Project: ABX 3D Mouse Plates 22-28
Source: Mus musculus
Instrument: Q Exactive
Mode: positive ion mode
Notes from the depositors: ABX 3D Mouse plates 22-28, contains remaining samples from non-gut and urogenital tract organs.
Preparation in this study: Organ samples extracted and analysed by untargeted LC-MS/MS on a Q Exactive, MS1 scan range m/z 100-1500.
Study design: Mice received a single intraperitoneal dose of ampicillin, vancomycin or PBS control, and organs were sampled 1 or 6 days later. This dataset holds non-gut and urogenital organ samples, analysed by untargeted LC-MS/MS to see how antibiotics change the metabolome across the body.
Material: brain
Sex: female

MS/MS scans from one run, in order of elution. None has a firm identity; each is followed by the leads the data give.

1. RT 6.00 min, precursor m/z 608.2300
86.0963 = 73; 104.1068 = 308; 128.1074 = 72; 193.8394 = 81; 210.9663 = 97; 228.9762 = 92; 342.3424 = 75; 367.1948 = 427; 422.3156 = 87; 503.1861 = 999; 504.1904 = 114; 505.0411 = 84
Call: By mass alone: 104.1068 C5H14NO+, 86.0963 C5H12N+. Commonly read as 104.1068 (choline), though other structures fit. Formula: undetermined. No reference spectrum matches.

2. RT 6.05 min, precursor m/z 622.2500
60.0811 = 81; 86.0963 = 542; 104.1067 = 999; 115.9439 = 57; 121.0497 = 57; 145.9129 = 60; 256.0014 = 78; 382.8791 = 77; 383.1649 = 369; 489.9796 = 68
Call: By mass alone: 104.1067 C5H14NO+, 86.0963 C5H12N+, 60.0811 C3H10N+. Commonly read as 104.1067 (choline), 86.0963 (leucine or isoleucine immonium), though other structures fit. Formula: undetermined. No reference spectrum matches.

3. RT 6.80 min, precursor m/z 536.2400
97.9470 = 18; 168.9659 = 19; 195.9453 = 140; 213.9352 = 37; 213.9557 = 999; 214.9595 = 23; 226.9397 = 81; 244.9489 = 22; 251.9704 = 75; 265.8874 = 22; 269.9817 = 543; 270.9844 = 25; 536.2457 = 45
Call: Candidate ion formulas, none certain: C22H44NNaO8PS+ (88% of fragment height). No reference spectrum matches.

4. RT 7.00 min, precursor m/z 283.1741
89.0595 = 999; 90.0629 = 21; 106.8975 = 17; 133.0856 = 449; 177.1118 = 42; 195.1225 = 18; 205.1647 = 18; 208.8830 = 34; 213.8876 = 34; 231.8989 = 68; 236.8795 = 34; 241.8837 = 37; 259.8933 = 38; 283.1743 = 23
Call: Likely Hexaethylene glycol, OCCOCCOCCOCCOCCOCCO (C12H26O7, [M+H]+). Class: Organooxygen compounds.
Peaks: 283.1743 = C12H27O7+ precursor; 177.1118 = C8H17O4+ loss of C4H10O3; 133.0856 = C6H13O3+ loss of C6H14O4; 89.0595 = C4H9O2+ loss of C8H18O5
Structure candidates for C12H26O7 [M+H]+, most likely first: 0.86 Hexaethylene glycol, OCCOCCOCCOCCOCCOCCO; 0.14 none of these

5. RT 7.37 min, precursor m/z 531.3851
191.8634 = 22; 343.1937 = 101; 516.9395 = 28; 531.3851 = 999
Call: Ion formula C27H56NaO8+; adduct and structure open. This ion alone may not settle the call.

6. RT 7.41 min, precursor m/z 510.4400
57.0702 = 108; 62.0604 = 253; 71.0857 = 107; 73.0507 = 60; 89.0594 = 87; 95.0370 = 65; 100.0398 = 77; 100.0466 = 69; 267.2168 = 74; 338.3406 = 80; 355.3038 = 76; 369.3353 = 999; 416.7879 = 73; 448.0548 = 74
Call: By mass alone: 89.0594 C4H9O2+, 71.0857 C5H11+, 62.0604 C2H8NO+, 57.0702 C4H9+. Formula: undetermined. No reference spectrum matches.

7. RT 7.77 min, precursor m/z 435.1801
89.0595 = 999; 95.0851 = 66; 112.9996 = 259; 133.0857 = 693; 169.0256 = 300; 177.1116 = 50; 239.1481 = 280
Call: By mass alone: 133.0857 C6H13O3+, 95.0851 C7H11+, 89.0595 C4H9O2+. Commonly read as 133.0857 (polyethylene glycol unit), 89.0595 (polyethylene glycol unit), though other structures fit. Candidate ion formulas, none certain: C21H32NaO6S+ (100% of fragment height). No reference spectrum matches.

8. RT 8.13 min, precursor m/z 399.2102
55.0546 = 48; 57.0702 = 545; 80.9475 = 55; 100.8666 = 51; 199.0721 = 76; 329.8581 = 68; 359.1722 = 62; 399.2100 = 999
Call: By mass alone: 57.0702 C4H9+, 55.0546 C4H7+. Formula: undetermined. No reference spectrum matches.

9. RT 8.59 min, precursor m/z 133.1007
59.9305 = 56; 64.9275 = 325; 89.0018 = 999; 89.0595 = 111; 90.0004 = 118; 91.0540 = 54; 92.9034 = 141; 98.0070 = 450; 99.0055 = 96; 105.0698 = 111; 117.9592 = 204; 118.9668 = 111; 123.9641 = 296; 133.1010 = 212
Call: Best ion formula, uncertain: C10H13+. Much of the strong signal is not assigned to this ion.

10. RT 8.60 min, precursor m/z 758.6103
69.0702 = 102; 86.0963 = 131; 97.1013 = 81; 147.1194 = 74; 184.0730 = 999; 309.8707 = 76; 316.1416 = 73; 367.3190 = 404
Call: By mass alone: 97.1013 C7H13+, 86.0963 C5H12N+, 69.0702 C5H9+. Candidate ion formulas, none certain: C41H85NNaO9+ (84% of fragment height). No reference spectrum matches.

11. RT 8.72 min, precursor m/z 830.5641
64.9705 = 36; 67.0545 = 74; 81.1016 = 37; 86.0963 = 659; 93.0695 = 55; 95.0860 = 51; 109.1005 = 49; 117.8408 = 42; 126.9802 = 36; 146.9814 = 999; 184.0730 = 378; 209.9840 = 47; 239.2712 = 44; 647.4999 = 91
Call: Likely formula C46H82NO8P ([M+Na]+, ion C46H82NNaO8P+). Class: Glycerophospholipids.
Peaks: 146.9814 = C2H5NaO4P+; 109.1005 = C8H13+; 95.0860 = C7H11+; 93.0695 = C7H9+; 86.0963 = C5H12N+; 67.0545 = C5H7+

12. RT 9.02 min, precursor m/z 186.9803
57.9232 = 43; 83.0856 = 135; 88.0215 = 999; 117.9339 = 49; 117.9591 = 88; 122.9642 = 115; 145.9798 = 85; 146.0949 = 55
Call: Neutral losses: CH2O2 + H2O to 122.9642. Formula: undetermined. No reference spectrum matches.

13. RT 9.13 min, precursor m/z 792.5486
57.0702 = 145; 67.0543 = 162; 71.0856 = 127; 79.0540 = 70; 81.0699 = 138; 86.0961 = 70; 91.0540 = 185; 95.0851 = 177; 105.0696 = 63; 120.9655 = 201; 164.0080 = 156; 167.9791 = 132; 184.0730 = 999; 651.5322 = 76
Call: Best ion formula, uncertain: C45H79NO8P+. Class: Glycerophospholipids.
Peaks: 651.5322 = C43H71O4+ loss of C2H8NO4P; 184.0730 = C5H15NO4P+; 105.0696 = C8H9+; 95.0851 = C7H11+; 91.0540 = C7H7+; 86.0961 = C5H12N+; 81.0699 = C6H9+; 79.0540 = C6H7+; 71.0856 = C5H11+; 67.0543 = C5H7+; 57.0702 = C4H9+

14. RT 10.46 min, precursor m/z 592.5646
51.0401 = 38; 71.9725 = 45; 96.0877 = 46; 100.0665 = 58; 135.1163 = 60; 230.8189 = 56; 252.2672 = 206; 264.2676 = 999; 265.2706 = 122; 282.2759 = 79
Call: Candidate ion formulas, none certain: C38H74NO3+ (50% of fragment height). Top candidate: [M+H]+ of C38H73NO3. If C38H74NO3+: fragment formulas: 264.2676 C18H34N+, 252.2672 C17H34N+, 135.1163 C10H15+. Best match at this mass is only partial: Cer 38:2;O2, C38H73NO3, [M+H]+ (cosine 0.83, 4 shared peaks).

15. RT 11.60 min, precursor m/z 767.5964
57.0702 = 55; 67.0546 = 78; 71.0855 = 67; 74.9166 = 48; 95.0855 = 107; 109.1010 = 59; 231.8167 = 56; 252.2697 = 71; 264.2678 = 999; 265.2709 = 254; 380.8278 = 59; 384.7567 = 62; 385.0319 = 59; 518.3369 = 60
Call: By mass alone: 109.1010 C8H13+, 95.0855 C7H11+, 71.0855 C5H11+, 67.0546 C5H7+, 57.0702 C4H9+. Formula: undetermined. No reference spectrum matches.

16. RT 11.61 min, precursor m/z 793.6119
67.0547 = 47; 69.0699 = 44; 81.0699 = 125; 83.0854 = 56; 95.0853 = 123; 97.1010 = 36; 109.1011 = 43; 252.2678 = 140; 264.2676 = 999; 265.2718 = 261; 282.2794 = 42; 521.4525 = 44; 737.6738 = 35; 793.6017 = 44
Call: By mass alone: 95.0853 C7H11+, 83.0854 C6H11+, 81.0699 C6H9+. Formula: undetermined. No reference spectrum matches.

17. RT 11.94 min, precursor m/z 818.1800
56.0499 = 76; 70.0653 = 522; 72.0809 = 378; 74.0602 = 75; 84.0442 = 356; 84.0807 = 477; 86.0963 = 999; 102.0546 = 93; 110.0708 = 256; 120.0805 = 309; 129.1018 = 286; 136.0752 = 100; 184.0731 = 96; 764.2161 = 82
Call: By mass alone: 136.0752 C8H10NO+, 129.1018 C6H13N2O+, 120.0805 C8H10N+, 110.0708 C5H8N3+, 102.0546 C4H8NO2+, 86.0963 C5H12N+, 84.0807 C5H10N+, 84.0442 C4H6NO+, 74.0602 C3H8NO+, 72.0809 C4H10N+, 70.0653 C4H8N+, 56.0499 C3H6N+. Commonly read as 120.0805 (phenylalanine immonium), 110.0708 (histidine immonium), 84.0807 (lysine or pipecolate immonium), though other structures fit. Formula: undetermined. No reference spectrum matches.

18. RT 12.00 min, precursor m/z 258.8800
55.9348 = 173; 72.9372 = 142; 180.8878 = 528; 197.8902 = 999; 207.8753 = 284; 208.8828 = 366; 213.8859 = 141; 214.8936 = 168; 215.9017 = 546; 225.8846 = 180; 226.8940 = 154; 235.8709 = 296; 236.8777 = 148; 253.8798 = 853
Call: Likely inorganic or metal-containing ion.
